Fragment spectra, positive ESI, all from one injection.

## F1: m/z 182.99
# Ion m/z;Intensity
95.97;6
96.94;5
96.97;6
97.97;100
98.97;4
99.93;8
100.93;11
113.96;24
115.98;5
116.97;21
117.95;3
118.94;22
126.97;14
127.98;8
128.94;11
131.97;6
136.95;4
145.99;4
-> Likely inorganic or metal-containing ion. It comes off at 618 s.

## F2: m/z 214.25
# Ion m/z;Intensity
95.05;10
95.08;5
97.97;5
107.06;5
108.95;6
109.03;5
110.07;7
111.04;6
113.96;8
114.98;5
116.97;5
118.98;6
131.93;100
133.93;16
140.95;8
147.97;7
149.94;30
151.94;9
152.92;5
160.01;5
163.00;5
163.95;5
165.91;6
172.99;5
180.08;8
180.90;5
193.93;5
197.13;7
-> Ion formula probably C14H32N+. This scan alone may not settle the call. It comes off at 619 s.

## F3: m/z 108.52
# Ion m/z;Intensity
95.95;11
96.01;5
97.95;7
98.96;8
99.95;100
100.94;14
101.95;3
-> Likely inorganic or metal-containing ion. It comes off at 629 s.

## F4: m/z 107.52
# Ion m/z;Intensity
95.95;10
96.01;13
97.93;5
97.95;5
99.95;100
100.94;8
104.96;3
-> Likely inorganic or metal-containing ion. It comes off at 617 s.

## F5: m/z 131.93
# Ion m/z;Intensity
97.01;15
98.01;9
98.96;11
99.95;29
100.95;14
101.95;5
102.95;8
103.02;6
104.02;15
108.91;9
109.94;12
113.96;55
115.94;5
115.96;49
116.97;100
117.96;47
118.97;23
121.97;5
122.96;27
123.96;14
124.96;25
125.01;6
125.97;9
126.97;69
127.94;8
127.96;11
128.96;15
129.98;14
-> Likely inorganic or metal-containing ion. It comes off at 591 s.

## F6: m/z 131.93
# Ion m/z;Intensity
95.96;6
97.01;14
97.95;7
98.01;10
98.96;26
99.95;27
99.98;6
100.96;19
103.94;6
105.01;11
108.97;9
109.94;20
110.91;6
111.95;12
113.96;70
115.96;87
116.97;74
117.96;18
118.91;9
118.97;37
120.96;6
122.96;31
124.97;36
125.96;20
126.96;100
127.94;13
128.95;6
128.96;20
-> Likely inorganic or metal-containing ion. It comes off at 614 s.

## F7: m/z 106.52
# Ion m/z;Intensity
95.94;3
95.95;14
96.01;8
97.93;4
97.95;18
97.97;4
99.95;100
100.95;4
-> Likely inorganic or metal-containing ion. It comes off at 613 s.

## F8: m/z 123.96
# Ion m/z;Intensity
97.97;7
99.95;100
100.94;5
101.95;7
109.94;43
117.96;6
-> Likely inorganic or metal-containing ion. It comes off at 615 s.

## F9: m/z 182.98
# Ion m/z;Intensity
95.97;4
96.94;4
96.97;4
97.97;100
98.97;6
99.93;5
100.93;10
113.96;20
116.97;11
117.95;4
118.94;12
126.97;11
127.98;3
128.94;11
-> Likely inorganic or metal-containing ion. It comes off at 591 s.

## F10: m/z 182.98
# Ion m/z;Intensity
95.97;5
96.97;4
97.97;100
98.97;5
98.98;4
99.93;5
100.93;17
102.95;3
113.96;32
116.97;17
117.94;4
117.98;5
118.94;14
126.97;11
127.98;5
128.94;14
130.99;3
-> Likely inorganic or metal-containing ion. It comes off at 619 s.

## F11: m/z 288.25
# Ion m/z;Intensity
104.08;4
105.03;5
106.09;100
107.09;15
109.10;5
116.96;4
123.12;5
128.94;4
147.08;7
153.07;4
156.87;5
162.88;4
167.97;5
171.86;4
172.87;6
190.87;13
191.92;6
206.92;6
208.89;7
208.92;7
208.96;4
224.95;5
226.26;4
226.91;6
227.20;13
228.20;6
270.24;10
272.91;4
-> Ion formula probably C16H34NO3+. It comes off at 609 s.
Candidates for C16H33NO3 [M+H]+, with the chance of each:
  0.30 Lauryl diethanolamide, CCCCCCCCCCCC(=O)N(CCO)CCO
  0.70 something else

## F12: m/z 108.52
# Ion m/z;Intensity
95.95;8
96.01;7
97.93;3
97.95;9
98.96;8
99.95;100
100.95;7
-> Likely inorganic or metal-containing ion. It comes off at 601 s.

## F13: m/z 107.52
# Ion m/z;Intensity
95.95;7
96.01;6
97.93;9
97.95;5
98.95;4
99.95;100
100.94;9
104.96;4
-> Likely inorganic or metal-containing ion. It comes off at 612 s.

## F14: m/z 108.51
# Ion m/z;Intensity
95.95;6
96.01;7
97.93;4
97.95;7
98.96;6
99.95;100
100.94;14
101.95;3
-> Likely inorganic or metal-containing ion. It comes off at 606 s.

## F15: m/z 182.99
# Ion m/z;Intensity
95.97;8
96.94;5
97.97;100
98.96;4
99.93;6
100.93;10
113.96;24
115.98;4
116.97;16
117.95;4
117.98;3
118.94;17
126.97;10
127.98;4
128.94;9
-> Likely inorganic or metal-containing ion. It comes off at 593 s.

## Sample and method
Mass spectrometer: compact
Preparation in this study: Cultures grown on Cheese Curd Agar, extracted with acetonitrile, analysed by LC-MS/MS on a Bruker compact instrument.
Method: LC-MS/MS, Bruker compact
Medium: Cheese Curd Agar
Extract: acetonitrile
Run type: medium control
Study: 20200304 WT laeA P.solitum extracts
